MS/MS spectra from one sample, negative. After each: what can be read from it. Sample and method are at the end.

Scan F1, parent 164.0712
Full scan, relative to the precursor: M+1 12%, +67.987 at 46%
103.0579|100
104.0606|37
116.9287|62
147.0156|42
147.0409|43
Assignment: C9H10NO2-; most likely C9H11NO2 as [M-H]-. No structure assigned. Some main peaks are unassigned, so the spectrum may be mixed. Eluted at 75 s. Collision energy 11.

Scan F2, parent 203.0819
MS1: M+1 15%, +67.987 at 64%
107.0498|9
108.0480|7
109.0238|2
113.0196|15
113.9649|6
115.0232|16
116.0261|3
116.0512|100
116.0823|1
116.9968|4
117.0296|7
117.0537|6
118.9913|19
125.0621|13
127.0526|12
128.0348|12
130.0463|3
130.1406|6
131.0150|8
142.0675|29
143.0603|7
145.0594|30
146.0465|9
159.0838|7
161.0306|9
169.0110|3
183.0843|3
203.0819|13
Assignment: C11H11N2O2-; most likely C11H12N2O2 as [M-H]-. No structure assigned. Eluted at 80 s. Collision energy 14.

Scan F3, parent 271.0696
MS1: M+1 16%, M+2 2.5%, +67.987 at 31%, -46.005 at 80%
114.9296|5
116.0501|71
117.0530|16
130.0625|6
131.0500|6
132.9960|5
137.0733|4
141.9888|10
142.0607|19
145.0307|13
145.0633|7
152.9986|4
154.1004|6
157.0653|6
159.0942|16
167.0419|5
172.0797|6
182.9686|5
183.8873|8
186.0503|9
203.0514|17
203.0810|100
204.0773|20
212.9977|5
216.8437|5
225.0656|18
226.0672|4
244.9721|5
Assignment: Best ion formula, uncertain: C12H12N2NaO4-. Another ion of the same compound would help confirm this. Estimated probability 0.62. Eluted at 81 s. Collision energy 19.
Annotated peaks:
  m/z 116.0501 C8H6N- loss of C4H6NNaO4
  m/z 130.0625 C7H9NNa- loss of C5H3NO4
  m/z 131.0500 C9H7O- loss of C3H5N2NaO3
  m/z 145.0633 C8H10NaO- loss of C4H2N2O3
  m/z 157.0653 C11H9O- loss of CH3N2NaO3
  m/z 167.0419 C5H8N2NaO3- loss of C7H4O
  m/z 203.0810 C11H11N2O2- loss of CHNaO2
  m/z 204.0773 C12H12O3-•

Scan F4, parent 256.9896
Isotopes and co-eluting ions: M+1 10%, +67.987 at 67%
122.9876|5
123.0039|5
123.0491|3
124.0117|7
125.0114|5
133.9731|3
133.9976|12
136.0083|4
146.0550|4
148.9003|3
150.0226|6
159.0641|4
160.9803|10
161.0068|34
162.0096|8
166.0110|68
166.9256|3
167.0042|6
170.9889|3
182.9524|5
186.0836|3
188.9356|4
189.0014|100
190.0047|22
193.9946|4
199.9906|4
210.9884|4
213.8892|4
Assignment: Likely inorganic or metal-containing ion. This scan alone may not settle the call. Estimated probability 0.78. Eluted at 84 s. Collision energy 18.1.

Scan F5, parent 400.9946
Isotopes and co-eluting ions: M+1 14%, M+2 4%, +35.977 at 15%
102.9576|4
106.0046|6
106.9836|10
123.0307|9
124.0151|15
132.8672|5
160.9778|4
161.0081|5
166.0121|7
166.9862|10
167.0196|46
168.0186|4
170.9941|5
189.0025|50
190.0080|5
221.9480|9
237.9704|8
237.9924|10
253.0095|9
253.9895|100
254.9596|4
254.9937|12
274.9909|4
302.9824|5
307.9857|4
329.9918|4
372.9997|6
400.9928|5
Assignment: Best ion formula, uncertain: C10H5N6O12-. Eluted at 87 s. Collision energy 30.

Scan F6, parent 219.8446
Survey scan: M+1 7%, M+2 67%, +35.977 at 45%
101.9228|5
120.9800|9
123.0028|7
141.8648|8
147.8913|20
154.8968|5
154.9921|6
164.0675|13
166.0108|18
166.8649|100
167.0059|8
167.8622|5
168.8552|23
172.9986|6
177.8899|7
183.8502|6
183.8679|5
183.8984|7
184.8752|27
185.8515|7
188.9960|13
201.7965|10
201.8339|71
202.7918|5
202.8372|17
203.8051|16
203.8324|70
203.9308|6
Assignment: Likely inorganic or metal-containing ion. This scan alone may not settle the call. Estimated probability 0.78. Eluted at 104 s. Collision energy 15.

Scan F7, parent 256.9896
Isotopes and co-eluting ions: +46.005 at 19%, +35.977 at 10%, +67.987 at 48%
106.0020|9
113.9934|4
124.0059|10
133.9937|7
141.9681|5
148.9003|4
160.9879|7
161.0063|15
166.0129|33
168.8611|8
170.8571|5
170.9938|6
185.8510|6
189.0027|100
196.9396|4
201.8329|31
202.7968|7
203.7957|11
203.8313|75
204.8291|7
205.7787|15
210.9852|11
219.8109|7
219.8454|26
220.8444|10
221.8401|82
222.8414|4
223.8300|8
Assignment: Likely inorganic or metal-containing ion. Estimated probability 0.80. Eluted at 104 s. Collision energy 18.1.

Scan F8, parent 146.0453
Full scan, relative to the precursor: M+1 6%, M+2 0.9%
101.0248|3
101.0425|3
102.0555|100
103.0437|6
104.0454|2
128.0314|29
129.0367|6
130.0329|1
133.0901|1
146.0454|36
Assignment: [M-H]- of C5H9NO4, probably glutamic acid, NC(CCC(=O)O)C(=O)O. This scan alone may not settle the call. Estimated probability 0.75. Eluted at 106 s. Collision energy 9.
Chance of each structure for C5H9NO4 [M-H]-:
  glutamic acid, NC(CCC(=O)O)C(=O)O, p=0.75
  something else, p=0.25
Annotated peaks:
  m/z 102.0555 C4H8NO2- loss of CO2
  m/z 146.0454 C5H8NO4- (precursor)

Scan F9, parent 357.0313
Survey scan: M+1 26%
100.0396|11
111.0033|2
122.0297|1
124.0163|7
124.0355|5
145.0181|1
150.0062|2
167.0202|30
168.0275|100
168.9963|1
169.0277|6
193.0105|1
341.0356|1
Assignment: Best ion formula, uncertain: C10H6N8NaO6-. Another ion of the same compound would help confirm this. Estimated probability 0.65. Eluted at 106 s. Collision energy 26.1.
Annotated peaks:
  m/z 167.0202 C5H3N4O3- loss of C5H3N4NaO3

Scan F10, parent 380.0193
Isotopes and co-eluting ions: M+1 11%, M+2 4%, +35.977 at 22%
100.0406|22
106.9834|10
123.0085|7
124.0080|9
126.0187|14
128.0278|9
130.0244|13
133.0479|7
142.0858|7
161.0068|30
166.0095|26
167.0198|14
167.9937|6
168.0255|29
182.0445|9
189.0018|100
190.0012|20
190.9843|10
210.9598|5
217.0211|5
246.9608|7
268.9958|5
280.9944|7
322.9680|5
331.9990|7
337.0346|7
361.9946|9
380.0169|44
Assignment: Formula candidates: C11H14N3O8S2- (83% of fragment height). Eluted at 107 s. Collision energy 28.

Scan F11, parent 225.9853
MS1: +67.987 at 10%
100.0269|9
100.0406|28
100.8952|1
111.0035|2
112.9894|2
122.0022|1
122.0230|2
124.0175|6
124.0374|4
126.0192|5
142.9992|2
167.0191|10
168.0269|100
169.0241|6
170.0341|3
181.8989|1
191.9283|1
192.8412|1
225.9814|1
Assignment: No confident match or formula. Eluted at 107 s. Collision energy 16.

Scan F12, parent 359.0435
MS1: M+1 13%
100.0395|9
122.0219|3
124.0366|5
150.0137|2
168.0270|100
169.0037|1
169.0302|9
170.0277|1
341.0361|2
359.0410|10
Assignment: Formula candidates: C15H11N4O5S- (95% of fragment height). Eluted at 108 s. Collision energy 26.

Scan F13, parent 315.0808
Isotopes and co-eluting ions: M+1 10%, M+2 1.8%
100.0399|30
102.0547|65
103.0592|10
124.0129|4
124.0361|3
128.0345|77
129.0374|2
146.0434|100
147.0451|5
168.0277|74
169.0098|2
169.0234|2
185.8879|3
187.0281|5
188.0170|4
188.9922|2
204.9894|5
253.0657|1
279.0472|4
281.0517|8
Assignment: Not annotated. Eluted at 111 s. Collision energy 23.

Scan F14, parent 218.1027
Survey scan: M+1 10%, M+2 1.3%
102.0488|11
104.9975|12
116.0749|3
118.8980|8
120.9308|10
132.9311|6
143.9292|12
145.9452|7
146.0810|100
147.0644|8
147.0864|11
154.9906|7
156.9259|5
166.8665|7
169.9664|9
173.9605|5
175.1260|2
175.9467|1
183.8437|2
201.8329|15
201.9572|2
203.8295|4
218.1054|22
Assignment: Best ion formula, uncertain: C9H16NO5-. This scan alone may not settle the call. Estimated probability 0.83. Eluted at 111 s. Collision energy 15.
Chance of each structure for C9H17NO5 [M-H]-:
  pantothenic acid, CC(C)(CO)C(O)C(=O)NCCC(=O)O, p=0.17
  something else, p=0.83
Annotated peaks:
  m/z 146.0810 C6H12NO3- loss of C3H4O2
  m/z 147.0644 C6H11O4- loss of C3H5NO

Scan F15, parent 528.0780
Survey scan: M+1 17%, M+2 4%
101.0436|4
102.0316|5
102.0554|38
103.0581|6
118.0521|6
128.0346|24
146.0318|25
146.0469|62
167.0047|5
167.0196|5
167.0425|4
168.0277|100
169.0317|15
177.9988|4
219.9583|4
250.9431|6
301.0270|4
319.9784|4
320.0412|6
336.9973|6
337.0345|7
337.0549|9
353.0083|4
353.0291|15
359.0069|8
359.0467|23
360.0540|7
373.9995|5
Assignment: Unknown. Eluted at 112 s. Collision energy 40.

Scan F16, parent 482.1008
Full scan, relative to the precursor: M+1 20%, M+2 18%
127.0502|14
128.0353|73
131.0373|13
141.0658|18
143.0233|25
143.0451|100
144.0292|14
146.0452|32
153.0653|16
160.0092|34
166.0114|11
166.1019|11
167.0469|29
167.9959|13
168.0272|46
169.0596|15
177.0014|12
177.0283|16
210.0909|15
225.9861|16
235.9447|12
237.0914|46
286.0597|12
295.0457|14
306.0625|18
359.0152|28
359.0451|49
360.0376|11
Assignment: No annotation. Eluted at 113 s. Collision energy 36.1.

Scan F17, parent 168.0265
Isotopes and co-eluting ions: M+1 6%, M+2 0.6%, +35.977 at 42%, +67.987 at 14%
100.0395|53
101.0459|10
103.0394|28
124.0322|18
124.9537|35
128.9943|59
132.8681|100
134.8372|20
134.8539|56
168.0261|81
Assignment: Composition C5H7NNaO4-; not identified further. Another ion of the same compound would help confirm this. Eluted at 118 s. Collision energy 11.

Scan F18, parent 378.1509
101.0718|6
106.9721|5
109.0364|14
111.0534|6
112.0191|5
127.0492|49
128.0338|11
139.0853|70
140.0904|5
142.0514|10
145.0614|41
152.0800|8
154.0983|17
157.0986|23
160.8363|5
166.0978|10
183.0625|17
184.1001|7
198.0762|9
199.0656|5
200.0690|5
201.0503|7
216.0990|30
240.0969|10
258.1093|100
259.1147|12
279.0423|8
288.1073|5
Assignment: Mass differences fit C6H10O5 to 216.0990. Eluted at 120 s. Collision energy 28.

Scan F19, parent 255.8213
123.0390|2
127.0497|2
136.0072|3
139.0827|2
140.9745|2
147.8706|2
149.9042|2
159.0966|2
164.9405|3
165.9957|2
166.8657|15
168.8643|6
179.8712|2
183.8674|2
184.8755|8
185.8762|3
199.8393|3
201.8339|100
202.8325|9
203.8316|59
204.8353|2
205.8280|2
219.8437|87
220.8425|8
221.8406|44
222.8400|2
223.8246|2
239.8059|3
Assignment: Likely inorganic or metal-containing ion. Estimated probability 0.80. Eluted at 130 s. Collision energy 18.

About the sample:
Organism: Homo sapiens
MS platform: Agilent 6550 QTOF
Study design: Case-control metabolomics of follicular fluid from women undergoing IVF, comparing women with unexplained infertility to controls whose male partners had abnormal semen parameters. Samples were analysed by HILIC and reversed-phase LC-MS/MS in positive and negative modes.
Sample: clinical group: unexplained infertility; method: HILIC negative mode; material: follicular fluid; sample source: Follicular fluid; fertility status: UI
Project: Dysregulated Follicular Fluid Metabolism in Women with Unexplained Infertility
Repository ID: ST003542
